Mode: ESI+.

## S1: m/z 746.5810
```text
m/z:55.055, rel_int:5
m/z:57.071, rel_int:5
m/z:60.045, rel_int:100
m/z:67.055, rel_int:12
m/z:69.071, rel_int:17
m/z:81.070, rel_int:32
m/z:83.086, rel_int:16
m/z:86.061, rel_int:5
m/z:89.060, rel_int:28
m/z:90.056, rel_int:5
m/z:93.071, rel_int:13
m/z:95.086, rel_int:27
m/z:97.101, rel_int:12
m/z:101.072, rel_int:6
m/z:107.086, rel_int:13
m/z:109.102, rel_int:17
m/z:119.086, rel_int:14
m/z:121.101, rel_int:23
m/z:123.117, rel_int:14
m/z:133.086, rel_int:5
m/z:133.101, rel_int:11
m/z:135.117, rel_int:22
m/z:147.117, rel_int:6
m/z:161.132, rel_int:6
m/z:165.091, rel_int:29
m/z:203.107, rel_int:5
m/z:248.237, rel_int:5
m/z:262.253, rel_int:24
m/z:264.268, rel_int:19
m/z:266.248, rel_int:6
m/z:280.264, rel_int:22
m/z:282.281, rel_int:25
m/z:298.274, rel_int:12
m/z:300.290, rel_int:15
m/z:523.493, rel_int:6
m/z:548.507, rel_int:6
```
Small ions: 161.132 C12H17+, 147.117 C11H15+, 135.117 C10H15+, 133.101 C10H13+, 123.117 C9H15+, 121.101 C9H13+, 119.086 C9H11+, 109.102 C8H13+, 107.086 C8H11+, 101.072 C4H9N2O+, 97.101 C7H13+, 95.086 C7H11+, 93.071 C7H9+, 89.060 C4H9O2+, 83.086 C6H11+, 81.070 C6H9+, 69.071 C5H9+, 67.055 C5H7+, 60.045 C2H6NO+, 57.071 C4H9+, 55.055 C4H7+. Possible markers: 89.060 (polyethylene glycol unit). RT = 8.9 min

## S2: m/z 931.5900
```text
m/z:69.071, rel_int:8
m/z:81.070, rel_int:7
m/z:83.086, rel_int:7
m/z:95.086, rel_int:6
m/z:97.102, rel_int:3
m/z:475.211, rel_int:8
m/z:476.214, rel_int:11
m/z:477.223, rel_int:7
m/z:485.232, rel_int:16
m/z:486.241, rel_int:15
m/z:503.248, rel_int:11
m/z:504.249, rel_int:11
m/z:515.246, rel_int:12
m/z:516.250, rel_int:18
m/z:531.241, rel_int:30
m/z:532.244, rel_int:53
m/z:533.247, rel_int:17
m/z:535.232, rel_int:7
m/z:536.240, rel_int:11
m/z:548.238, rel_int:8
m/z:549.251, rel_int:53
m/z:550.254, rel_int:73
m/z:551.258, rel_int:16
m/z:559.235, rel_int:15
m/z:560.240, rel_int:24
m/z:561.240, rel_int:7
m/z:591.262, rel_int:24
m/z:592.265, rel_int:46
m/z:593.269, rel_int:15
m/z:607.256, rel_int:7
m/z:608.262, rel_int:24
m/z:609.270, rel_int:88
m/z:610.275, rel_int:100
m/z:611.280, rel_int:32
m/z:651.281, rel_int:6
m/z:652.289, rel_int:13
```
Small ions: 95.086 C7H11+, 83.086 C6H11+, 81.070 C6H9+, 69.071 C5H9+. RT = 9.0 min

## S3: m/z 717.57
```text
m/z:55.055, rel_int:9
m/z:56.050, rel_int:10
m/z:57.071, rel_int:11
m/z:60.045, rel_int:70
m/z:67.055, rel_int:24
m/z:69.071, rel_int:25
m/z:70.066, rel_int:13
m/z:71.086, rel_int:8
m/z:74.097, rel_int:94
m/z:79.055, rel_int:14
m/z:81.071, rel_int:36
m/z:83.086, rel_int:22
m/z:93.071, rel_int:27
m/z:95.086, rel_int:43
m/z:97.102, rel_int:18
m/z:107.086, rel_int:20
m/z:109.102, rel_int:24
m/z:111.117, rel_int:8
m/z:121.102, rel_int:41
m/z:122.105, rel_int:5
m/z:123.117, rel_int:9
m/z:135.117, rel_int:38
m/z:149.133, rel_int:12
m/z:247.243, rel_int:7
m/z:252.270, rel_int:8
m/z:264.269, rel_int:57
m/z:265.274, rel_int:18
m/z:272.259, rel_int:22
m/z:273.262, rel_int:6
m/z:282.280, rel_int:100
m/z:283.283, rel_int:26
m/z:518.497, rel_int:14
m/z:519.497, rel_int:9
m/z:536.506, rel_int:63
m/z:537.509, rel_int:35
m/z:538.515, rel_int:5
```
A weak lead: HexCer 34:1;O3, C40H77NO9, [M+H]+. The selected precursor is its M+1 isotope peak. (p = 0.64). RT = 9.1 min

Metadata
Source: Euphorbiaceae
Mass spectrometer: Q-Exactive Plus
Preparation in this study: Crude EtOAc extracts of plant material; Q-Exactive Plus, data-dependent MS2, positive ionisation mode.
Method: Q-Exactive Plus, ddMS2, positive mode
Material: plant crude extract
Setting: New Caledonia
Extract: ethyl acetate
Project: New Caledonian Euphorbiaceae part1
